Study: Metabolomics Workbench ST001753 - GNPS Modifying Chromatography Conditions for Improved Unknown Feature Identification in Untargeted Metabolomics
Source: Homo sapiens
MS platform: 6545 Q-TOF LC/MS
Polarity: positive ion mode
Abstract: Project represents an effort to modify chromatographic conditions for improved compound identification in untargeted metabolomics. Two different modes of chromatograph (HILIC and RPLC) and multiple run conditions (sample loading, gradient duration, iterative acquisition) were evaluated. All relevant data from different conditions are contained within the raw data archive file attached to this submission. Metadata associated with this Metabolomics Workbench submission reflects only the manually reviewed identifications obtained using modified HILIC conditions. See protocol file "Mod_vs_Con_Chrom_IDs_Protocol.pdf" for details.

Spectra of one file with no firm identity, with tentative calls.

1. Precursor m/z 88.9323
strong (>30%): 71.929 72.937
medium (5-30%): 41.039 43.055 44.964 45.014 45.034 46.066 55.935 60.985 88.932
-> Likely inorganic or metal-containing ion. Confidence 0.80.

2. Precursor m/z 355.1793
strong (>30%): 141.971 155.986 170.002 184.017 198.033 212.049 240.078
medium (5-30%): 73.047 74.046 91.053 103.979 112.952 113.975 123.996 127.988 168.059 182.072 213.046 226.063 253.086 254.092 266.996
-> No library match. Formula: undetermined.

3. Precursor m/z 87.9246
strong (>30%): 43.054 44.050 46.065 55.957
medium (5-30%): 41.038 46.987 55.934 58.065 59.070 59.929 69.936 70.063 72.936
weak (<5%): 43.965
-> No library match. Formula: undetermined. Precursor loses CO to 59.929.

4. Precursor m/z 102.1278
strong (>30%): 44.050 [C2H6N+ (loss of C4H10)] 57.070 [C4H9+ (loss of C2H7N)] 58.066 [C3H8N+ (loss of C3H8)] 73.938 74.059 74.097 [C4H12N+ (loss of C2H4)] 102.126 [C6H16N+ (precursor)]
medium (5-30%): 46.029 46.065 [C2H8N+ (loss of C4H8)] 55.955 56.935 57.934 59.073 72.076 74.934
weak (<5%): 41.038 [C3H5+ (loss of C3H11N)] 72.936
-> Ion formula probably C6H16N+. This spectrum alone may not be enough to confirm it. Confidence 0.73.
Candidates for C6H15N [M+H]+, with the chance of each: 38% Triethylamine, CCN(CC)CC; 62% other

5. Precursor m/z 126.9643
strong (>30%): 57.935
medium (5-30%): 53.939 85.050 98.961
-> Likely inorganic or metal-containing ion. Confidence 0.80.

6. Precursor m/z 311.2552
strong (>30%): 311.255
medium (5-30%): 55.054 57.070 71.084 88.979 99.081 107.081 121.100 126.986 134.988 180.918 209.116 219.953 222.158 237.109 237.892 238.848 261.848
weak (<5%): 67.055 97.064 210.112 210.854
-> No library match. Formula: undetermined. Small ions: 121.100 C9H13+, 99.081 C6H11O+, 67.055 C5H7+, 57.070 C4H9+, 55.054 C4H7+.

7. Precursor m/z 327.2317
strong (>30%): 98.985 327.232 [C22H31O2+ (precursor)]
medium (5-30%): 69.070 [C5H9+] 81.070 [C6H9+] 91.053 [C7H7+] 93.070 [C7H9+] 95.087 119.085 [C9H11+] 129.069 [C10H9+] 131.085 [C10H11+] 133.099 145.099 157.100 159.114 171.117 [C13H15+] 199.147 [C15H19+] 203.106 [C13H15O2+] 205.119 239.140 291.208 [C22H27+ (loss of 2 H2O)] 299.200 [C20H27O2+ (loss of C2H4)] 309.221 [C22H29O+ (loss of H2O)]
-> Composition C22H31O2+; not identified further. Confidence 0.99.
Candidates, with the chance of each: 5% CC(C)c1ccc2c(c1)CCC1C(C)(C=CC(=O)O)CCCC21C as [M+H]+; 4% Medrysone, CC(=O)C1CCC2C3CC(C)C4=CC(=O)CCC4(C)C3C(O)CC12C as [M+H-H2O]+; 3% 3b-Hydroxydesogestrel, C#CC1(O)CCC2C3CCC4=CC(O)CCC4C3C(=C)CC21CC as [M+H]+; 88% other

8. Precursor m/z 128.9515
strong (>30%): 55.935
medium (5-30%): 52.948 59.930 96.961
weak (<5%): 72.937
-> Likely inorganic or metal-containing ion. Confidence 0.80.

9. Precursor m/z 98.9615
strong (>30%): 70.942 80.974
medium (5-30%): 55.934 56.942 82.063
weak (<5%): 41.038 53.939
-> Likely inorganic or metal-containing ion. Confidence 0.80.

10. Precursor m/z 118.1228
strong (>30%): 44.050 [C2H6N+ (loss of C4H10O)] 58.066 [C3H8N+ (loss of C3H8O)] 59.073 72.081 [C4H10N+ (loss of C2H6O)]
medium (5-30%): 45.034 71.929 72.937 74.096 [C4H12N+ (loss of C2H4O)] 100.112 [C6H14N+ (loss of H2O)] 118.122 [C6H16NO+ (precursor)]
-> Likely N,N-Diethylethanolamine, CCN(CC)CCO (C6H15NO, [M+H]+). Likely class: Organonitrogen compounds. Confidence 0.80.
Candidates for C6H15NO [M+H]+, with the chance of each: 80% N,N-Diethylethanolamine, CCN(CC)CCO; 20% other

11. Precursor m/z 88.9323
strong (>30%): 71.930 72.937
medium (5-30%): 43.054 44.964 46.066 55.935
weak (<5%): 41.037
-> Likely inorganic or metal-containing ion. Confidence 0.80.

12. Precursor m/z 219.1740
strong (>30%): 57.070 [C4H9+] 219.174 [C15H23O+ (precursor)]
medium (5-30%): 41.039 [C3H5+] 56.057 84.995 87.041 89.060 109.981 117.070 [C9H9+] 119.086 [C9H11+] 123.077 127.864 128.870 143.124 160.915 160.927 163.112 [C11H15O+ (loss of C4H8)] 179.085
weak (<5%): 125.095 [C8H13O+ (loss of C7H10)] 140.862 172.858 187.850
-> C15H23O+; most likely C15H22O as [M+H]+. No structure assigned. Confidence 0.82.

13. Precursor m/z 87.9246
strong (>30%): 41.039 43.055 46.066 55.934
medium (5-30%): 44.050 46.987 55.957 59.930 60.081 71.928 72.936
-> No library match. Formula: undetermined.

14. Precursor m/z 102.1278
strong (>30%): 46.029 58.065 [C3H8N+ (loss of C3H8)] 74.097 [C4H12N+ (loss of C2H4)] 102.128 [C6H16N+ (precursor)]
medium (5-30%): 41.038 [C3H5+ (loss of C3H11N)] 44.050 [C2H6N+ (loss of C4H10)] 45.034 46.066 55.957 57.071 69.942 71.953 72.082 [C4H10N+ (loss of C2H6)] 73.937
weak (<5%): 69.982
-> [M+H]+ of C6H15N; best candidate, uncertain: Triethylamine, CCN(CC)CC. This spectrum alone may not be enough to confirm it. Confidence 0.53.
Candidates for C6H15N [M+H]+, with the chance of each: 53% Triethylamine, CCN(CC)CC; 47% other

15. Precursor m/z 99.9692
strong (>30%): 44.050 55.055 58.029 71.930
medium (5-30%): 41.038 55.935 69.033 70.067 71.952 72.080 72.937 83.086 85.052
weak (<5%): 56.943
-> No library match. Formula: undetermined.

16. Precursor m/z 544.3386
strong (>30%): 146.980 485.261 [C23H43NaO7P+ (loss of C3H9N)] 544.335 [C26H52NNaO7P+ (precursor)]
medium (5-30%): 83.084 86.096 [C5H12N+] 104.106 [C5H14NO+] 184.039 184.073 209.112 227.214 253.930 303.149 313.241 339.286 [C19H40NaO3+] 396.794 428.224 440.271 452.734 469.430 470.771 486.264
weak (<5%): 339.231 [C23H31O2+]
-> Tentatively the lipid LPC 18:1 (C26H52NO7P, [M+Na]+). Confidence 0.55.

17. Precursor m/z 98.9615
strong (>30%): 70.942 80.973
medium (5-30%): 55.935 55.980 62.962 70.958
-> Likely inorganic or metal-containing ion. Confidence 0.80.

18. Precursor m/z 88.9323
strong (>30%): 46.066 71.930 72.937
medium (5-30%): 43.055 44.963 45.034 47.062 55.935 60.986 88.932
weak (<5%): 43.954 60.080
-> Likely inorganic or metal-containing ion. Confidence 0.80.

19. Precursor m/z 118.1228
strong (>30%): 44.050 [C2H6N+ (loss of C4H10O)] 58.066 [C3H8N+ (loss of C3H8O)] 59.073 72.081 [C4H10N+ (loss of C2H6O)]
medium (5-30%): 45.034 [C2H5O+ (loss of C4H11N)] 72.937 74.097 [C4H12N+ (loss of C2H4O)] 100.112 [C6H14N+ (loss of H2O)] 118.122 [C6H16NO+ (precursor)]
-> Likely N,N-Diethylethanolamine, CCN(CC)CCO (C6H15NO, [M+H]+). Likely class: Organonitrogen compounds. Confidence 0.80.
Candidates for C6H15NO [M+H]+, with the chance of each: 80% N,N-Diethylethanolamine, CCN(CC)CCO; 20% other

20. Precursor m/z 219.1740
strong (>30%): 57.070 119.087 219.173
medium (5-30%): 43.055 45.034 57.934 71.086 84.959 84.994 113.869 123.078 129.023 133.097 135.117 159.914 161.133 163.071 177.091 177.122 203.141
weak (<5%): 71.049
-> Ion formula probably C15H23O+. This spectrum alone may not be enough to confirm it.

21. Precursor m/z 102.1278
strong (>30%): 58.066 [C3H8N+ (loss of C3H8)] 74.097 [C4H12N+ (loss of C2H4)] 102.127 [C6H16N+ (precursor)]
medium (5-30%): 41.039 [C3H5+ (loss of C3H11N)] 43.018 43.054 [C3H7+ (loss of C3H9N)] 44.050 [C2H6N+ (loss of C4H10)] 44.980 46.065 [C2H8N+ (loss of C4H8)] 56.934 57.070 [C4H9+ (loss of C2H7N)] 69.941 72.080 [C4H10N+ (loss of C2H6)] 73.940
weak (<5%): 55.056
-> Likely Triethylamine, CCN(CC)CC (C6H15N, [M+H]+). Likely class: Organonitrogen compounds. Confidence 0.79.
Candidates for C6H15N [M+H]+, with the chance of each: 79% Triethylamine, CCN(CC)CC; 21% other

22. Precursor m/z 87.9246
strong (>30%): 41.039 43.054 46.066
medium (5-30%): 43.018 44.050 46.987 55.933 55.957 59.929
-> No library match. Formula: undetermined. Precursor loses CO to 59.929.
